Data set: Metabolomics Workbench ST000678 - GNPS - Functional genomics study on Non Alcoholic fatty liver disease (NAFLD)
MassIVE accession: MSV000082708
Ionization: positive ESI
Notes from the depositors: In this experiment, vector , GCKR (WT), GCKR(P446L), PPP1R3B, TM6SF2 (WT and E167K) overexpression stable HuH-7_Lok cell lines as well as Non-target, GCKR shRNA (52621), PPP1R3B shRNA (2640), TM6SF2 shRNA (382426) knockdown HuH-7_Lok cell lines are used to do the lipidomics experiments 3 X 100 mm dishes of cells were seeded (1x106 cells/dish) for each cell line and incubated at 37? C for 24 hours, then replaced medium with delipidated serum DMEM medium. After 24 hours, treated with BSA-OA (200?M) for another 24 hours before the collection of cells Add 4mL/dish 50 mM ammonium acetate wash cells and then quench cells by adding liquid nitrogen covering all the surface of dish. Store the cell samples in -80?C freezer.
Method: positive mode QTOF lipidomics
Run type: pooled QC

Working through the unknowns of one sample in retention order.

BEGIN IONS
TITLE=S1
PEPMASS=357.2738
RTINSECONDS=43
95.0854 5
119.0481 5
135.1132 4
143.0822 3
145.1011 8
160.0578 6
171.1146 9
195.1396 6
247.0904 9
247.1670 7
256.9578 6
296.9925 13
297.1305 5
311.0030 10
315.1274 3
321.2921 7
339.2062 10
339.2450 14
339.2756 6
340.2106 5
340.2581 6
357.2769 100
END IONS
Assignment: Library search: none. No confident formula. Low-mass fragments fit 145.1011 C11H13+, 95.0854 C7H11+.

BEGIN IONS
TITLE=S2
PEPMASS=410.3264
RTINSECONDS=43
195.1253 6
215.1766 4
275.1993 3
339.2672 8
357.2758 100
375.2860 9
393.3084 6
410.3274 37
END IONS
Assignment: Ion formula probably C24H44NO4+. The call may need more than this one scan.

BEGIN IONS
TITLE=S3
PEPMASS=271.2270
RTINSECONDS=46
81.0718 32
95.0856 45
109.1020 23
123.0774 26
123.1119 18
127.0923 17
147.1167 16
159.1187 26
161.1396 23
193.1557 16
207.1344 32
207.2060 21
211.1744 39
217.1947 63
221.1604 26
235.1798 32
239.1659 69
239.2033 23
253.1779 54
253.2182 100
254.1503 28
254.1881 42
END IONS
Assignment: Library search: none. No confident formula. Neutral losses: 3 H2O to 217.1947. Low-mass fragments fit 109.1020 C8H13+, 95.0856 C7H11+.

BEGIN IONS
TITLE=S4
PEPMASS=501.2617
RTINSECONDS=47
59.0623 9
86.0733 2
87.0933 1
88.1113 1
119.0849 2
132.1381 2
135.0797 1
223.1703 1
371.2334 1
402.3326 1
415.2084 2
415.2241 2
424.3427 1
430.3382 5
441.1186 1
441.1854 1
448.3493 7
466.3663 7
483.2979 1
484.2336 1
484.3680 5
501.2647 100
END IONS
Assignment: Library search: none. No confident formula. Neutral losses: NH3 to 484.2336. Low-mass fragments fit 132.1381 C7H18NO+, 119.0849 C9H11+, 88.1113 C5H14N+.

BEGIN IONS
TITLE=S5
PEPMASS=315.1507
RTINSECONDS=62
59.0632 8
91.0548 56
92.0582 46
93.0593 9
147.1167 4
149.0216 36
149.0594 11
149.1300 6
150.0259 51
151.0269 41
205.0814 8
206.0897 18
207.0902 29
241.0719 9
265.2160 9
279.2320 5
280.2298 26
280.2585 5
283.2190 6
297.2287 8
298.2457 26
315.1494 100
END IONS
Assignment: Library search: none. No confident formula. Low-mass fragments fit 147.1167 C11H15+, 91.0548 C7H7+. Often a marker: 91.0548 (benzyl or tropylium); isomers are possible.

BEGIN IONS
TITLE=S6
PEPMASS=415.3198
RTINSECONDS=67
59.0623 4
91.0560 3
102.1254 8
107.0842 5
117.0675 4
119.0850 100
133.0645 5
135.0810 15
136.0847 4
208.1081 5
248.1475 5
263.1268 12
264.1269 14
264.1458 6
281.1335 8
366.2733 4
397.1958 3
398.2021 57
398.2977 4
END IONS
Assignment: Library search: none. No confident formula. Low-mass fragments fit 135.0810 C9H11O+, 119.0850 C9H11+.

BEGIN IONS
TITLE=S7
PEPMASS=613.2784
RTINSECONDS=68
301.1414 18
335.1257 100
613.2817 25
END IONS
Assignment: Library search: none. Formula candidates: C29H45N2O10S+ 0.08.

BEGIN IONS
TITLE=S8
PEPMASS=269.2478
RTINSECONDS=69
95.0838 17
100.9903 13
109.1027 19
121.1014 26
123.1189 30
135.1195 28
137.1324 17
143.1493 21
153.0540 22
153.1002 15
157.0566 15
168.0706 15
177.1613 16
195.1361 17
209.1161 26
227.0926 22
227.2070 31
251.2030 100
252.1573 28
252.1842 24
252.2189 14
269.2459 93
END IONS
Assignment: Ion formula probably C17H33O2+. Some main peaks are unassigned, so the spectrum may be mixed.
